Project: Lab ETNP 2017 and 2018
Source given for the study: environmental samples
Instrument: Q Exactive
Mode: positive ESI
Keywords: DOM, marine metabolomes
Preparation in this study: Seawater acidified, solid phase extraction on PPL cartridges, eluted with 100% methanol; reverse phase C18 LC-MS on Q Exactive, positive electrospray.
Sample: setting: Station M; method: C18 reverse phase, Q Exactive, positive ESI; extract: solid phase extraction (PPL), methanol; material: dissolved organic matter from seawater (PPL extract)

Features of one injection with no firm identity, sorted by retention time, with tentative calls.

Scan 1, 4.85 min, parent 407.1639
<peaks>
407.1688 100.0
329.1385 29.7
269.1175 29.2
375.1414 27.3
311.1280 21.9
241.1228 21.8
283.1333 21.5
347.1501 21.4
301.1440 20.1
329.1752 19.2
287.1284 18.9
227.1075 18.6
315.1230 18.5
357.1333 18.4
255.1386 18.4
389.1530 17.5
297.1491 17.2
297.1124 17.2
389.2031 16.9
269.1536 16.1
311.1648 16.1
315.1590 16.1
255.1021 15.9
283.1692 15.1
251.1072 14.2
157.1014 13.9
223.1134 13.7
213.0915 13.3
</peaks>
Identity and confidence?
Reads as calcium adduct ion (CaC16H33NO6S+). Estimated probability 0.69.

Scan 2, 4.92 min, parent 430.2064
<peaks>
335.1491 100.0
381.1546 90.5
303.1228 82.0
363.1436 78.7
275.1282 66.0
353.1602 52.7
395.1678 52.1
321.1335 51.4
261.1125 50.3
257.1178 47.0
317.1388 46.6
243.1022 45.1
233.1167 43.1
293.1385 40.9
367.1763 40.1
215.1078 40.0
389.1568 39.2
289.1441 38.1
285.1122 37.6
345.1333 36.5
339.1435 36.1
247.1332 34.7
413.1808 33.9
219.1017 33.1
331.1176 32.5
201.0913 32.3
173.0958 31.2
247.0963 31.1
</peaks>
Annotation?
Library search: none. No formula scored well. Precursor loses NH3 to 413.1808, C3H9NO2 to 339.1435.

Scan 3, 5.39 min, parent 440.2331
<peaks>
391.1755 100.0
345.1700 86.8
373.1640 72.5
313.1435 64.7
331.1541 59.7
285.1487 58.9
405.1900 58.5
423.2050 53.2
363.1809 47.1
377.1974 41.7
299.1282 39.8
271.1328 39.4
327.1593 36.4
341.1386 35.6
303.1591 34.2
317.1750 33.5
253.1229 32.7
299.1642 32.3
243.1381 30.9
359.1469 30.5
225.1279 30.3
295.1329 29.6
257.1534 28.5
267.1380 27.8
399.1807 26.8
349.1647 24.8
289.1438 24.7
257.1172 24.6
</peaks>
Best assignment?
Best ion formula, uncertain: C25H31FN3O3+. Estimated probability 0.56.
Assigned peaks: m/z 377.1974 C24H27NO3+• | m/z 327.1593 C18H21N3O3+• | m/z 317.1750 C17H23N3O3+• | m/z 313.1435 C17H19N3O3+• | m/z 303.1591 C16H21N3O3+• | m/z 299.1642 C19H23O3+ | m/z 295.1329 C19H19O3+ | m/z 285.1487 C18H21O3+ | m/z 271.1328 C17H19O3+ | m/z 257.1534 C17H21O2+ | m/z 257.1172 C16H17O3+

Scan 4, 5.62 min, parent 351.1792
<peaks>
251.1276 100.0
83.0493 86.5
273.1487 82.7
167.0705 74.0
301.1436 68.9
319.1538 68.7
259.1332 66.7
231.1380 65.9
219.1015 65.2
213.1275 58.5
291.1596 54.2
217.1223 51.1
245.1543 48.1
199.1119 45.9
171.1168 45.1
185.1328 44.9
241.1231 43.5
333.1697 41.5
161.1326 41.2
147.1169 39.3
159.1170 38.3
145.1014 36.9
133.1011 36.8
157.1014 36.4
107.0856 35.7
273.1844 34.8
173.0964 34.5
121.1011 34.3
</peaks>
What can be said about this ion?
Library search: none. Candidate ion formulas, none certain: C19H27O6+, score 0.88. Top candidate: [M+H]+ of C19H26O6. If C19H27O6+: fragments: 333.1697 C19H25O5+, 319.1538 C18H23O5+, 301.1436 C18H21O4+, 291.1596 C17H23O4+, 273.1844 C18H25O2+, 273.1487 C17H21O3+, 259.1332 C16H19O3+, 251.1276 C14H19O4+, 245.1543 C16H21O2+, 241.1231 C16H17O2+, 231.1380 C15H19O2+, 219.1015 C13H15O3+, 217.1223 C14H17O2+, 213.1275 C15H17O+, 199.1119 C14H15O+, 185.1328 C14H17+, 173.0964 C12H13O+, 171.1168 C13H15+, 167.0705 C9H11O3+, 161.1326 C12H17+, 159.1170 C12H15+, 157.1014 C12H13+, 147.1169 C11H15+, 145.1014 C11H13+, 133.1011 C10H13+, 121.1011 C9H13+, 107.0856 C8H11+, 83.0493 C5H7O+. Precursor loses H2O to 333.1697, CH4O to 319.1538, C6H12O6 to 171.1168.

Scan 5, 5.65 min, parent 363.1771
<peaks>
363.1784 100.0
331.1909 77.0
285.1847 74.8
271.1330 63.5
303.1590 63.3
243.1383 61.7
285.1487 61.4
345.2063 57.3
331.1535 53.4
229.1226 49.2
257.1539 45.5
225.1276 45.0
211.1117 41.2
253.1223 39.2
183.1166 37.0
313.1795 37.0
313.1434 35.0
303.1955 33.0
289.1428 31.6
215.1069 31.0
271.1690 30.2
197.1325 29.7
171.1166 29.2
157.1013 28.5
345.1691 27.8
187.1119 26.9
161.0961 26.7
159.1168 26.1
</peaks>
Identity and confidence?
Reads as calcium adduct ion (CaC18H31N2OS+). Estimated probability 0.53.

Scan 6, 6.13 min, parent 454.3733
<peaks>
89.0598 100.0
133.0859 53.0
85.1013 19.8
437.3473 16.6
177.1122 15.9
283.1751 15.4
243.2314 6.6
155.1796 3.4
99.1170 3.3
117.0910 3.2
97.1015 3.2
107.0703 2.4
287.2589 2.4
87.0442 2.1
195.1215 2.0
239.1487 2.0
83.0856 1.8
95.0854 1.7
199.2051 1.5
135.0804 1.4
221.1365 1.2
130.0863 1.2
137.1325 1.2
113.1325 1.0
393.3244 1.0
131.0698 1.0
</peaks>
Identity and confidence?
[M+NH4]+ of C23H48O7; a weak lead is CCCCCCCCCCCOCCOCCOCCOCCOCCOCCO or something close to it. Estimated probability 0.66.
Ranked candidates for C23H48O7 [M+NH4]+: CCCCCCCCCCCOCCOCCOCCOCCOCCOCCO, p=0.66 | none of these, p=0.34
Assigned peaks: m/z 437.3473 C23H49O7+ (NH3 lost) | m/z 283.1751 C12H27O7+ | m/z 243.2314 C15H31O2+ | m/z 177.1122 C8H17O4+ | m/z 133.0859 C6H13O3+ | m/z 89.0598 C4H9O2+ | m/z 85.1013 C6H13+

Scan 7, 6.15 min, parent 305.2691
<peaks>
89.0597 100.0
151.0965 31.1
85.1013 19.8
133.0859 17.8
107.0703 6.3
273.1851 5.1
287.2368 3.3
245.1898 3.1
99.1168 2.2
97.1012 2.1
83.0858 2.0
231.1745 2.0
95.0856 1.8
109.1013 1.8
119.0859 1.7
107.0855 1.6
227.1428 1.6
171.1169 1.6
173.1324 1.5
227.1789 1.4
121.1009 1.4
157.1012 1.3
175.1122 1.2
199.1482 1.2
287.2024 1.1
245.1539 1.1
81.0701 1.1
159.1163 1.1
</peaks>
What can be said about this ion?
[M+H]+ of C17H36O4; probably 2-[2-(2-undecoxyethoxy)ethoxy]ethanol, CCCCCCCCCCCOCCOCCOCCO or a near isomer. Estimated probability 0.71.
Ranked candidates for C17H36O4 [M+H]+: 2-[2-(2-undecoxyethoxy)ethoxy]ethanol, CCCCCCCCCCCOCCOCCOCCO, p=0.71 | 2-[2-[2-(8-methyldecoxy)ethoxy]ethoxy]ethanol, CCC(C)CCCCCCCOCCOCCOCCO, p=0.03 | none of these, p=0.26
Assigned peaks: m/z 151.0965 C6H15O4+ | m/z 107.0703 C4H11O3+ | m/z 85.1013 C6H13+

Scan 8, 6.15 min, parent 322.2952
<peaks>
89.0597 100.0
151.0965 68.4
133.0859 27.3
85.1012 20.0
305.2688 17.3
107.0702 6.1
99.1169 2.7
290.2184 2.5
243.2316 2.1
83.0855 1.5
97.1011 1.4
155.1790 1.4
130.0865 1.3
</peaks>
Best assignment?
[M+NH4]+ of C17H36O4; a weak lead is 2-[2-(2-undecoxyethoxy)ethoxy]ethanol, CCCCCCCCCCCOCCOCCOCCO or something close to it. Likely class: Organooxygen compounds. Estimated probability 0.69.
Ranked candidates for C17H36O4 [M+NH4]+: 2-[2-(2-undecoxyethoxy)ethoxy]ethanol, CCCCCCCCCCCOCCOCCOCCO, p=0.69 | 2-[2-[2-(9-methyldecoxy)ethoxy]ethoxy]ethanol, CC(C)CCCCCCCCOCCOCCOCCO, p=0.07 | none of these, p=0.24
Assigned peaks: m/z 305.2688 C17H37O4+ (NH3 lost) | m/z 151.0965 C6H15O4+ | m/z 107.0702 C4H11O3+ | m/z 85.1012 C6H13+

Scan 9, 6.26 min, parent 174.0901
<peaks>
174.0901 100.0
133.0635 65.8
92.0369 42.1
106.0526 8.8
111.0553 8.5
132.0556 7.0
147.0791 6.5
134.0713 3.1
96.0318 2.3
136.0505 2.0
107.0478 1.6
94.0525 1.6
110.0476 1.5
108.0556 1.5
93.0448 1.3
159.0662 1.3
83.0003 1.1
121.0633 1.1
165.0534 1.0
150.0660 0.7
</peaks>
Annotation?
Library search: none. No formula scored well. Low-mass fragments fit 132.0556 C7H6N3+.

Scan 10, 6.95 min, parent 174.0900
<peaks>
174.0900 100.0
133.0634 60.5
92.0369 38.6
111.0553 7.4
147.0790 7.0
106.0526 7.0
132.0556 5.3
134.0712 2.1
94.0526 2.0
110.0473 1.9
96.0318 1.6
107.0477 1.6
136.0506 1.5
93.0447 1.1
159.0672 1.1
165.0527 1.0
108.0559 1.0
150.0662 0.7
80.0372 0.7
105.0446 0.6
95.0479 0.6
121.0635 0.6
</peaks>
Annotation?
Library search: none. No formula scored well. Precursor loses HCN to 147.0790. Low-mass fragments fit 132.0556 C7H6N3+.

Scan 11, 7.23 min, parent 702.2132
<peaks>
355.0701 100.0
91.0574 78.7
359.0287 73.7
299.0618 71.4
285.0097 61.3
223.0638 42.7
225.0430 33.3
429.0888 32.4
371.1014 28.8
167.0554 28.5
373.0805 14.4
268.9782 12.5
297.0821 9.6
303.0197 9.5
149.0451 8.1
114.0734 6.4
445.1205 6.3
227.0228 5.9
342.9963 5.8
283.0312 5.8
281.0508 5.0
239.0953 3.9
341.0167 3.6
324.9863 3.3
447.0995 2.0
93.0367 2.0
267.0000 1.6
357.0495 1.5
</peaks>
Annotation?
Likely siloxane background ion. Estimated probability 0.95.

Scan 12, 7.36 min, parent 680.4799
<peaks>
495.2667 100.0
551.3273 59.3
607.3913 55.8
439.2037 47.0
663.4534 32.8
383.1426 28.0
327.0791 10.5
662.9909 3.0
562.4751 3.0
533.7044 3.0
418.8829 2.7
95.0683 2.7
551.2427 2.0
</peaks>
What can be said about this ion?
Likely Tris(2,4-di-tert-butylphenyl)phosphate, CC(C)(C)c1ccc(OP(=O)(Oc2ccc(C(C)(C)C)cc2C(C)(C)C)Oc2ccc(C(C)(C)C)cc2C(C)(C)C)c(C(C)(C)C)c1 (C42H63O4P, [M+NH4]+). Likely class: Organic phosphoric acids and derivatives. Estimated probability 0.84.
Ranked candidates for C42H63O4P [M+NH4]+: Tris(2,4-di-tert-butylphenyl)phosphate, CC(C)(C)c1ccc(OP(=O)(Oc2ccc(C(C)(C)C)cc2C(C)(C)C)Oc2ccc(C(C)(C)C)cc2C(C)(C)C)c(C(C)(C)C)c1, p=0.84 | none of these, p=0.16
Assigned peaks: m/z 663.4534 C42H64O4P+ (NH3 lost) | m/z 607.3913 C38H56O4P+ (C4H11N lost) | m/z 551.3273 C34H48O4P+ | m/z 495.2667 C30H40O4P+ | m/z 439.2037 C26H32O4P+ | m/z 383.1426 C22H24O4P+

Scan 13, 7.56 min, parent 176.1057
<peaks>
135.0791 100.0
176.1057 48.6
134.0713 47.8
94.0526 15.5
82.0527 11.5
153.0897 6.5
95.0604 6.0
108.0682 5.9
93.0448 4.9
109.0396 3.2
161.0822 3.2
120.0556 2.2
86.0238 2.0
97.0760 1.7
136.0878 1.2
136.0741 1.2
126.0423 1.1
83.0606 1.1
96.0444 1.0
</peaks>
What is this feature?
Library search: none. No formula scored well. Low-mass fragments fit 134.0713 C7H8N3+.

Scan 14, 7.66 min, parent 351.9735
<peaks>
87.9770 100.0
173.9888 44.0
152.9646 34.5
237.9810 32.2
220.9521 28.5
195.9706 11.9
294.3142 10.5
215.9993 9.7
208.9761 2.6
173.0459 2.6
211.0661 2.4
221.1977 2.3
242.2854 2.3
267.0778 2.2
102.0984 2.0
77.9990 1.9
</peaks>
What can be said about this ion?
Likely inorganic or metal-containing ion. Estimated probability 0.80.

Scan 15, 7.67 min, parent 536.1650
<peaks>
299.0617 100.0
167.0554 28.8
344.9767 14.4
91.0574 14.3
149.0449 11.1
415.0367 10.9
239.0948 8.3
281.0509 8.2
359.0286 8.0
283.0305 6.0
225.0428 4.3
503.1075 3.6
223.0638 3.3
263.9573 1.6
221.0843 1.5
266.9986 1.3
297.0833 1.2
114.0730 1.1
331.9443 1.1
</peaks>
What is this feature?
Likely siloxane background ion. Estimated probability 0.95.

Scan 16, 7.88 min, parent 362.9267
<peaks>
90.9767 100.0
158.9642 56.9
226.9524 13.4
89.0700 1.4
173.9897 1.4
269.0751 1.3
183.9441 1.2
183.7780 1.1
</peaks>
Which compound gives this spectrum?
Reads as salt cluster ion (C5H5O10Na6+). Estimated probability 0.94.

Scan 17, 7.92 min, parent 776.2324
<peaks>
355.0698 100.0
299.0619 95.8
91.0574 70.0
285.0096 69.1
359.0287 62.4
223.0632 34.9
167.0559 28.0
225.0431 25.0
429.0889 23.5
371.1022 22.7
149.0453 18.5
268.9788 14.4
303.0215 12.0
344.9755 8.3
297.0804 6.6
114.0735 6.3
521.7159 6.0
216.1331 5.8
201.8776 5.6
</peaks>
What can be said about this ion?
Likely siloxane background ion. Estimated probability 0.95.

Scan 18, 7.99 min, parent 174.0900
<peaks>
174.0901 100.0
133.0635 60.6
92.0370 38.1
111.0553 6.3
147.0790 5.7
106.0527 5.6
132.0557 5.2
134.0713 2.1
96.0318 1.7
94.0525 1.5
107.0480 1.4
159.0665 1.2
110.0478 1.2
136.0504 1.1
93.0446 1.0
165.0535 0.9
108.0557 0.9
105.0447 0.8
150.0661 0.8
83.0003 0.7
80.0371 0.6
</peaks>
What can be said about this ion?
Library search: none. No formula scored well. Low-mass fragments fit 132.0557 C7H6N3+.

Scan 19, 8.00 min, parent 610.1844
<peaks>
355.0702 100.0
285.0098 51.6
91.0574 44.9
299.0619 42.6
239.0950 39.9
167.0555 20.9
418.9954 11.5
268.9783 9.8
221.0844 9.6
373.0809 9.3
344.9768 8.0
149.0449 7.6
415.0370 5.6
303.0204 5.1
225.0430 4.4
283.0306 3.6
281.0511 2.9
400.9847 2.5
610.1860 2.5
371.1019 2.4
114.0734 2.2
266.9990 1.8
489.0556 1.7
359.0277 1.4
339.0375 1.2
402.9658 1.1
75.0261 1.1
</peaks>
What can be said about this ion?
Likely siloxane background ion. Estimated probability 0.95.
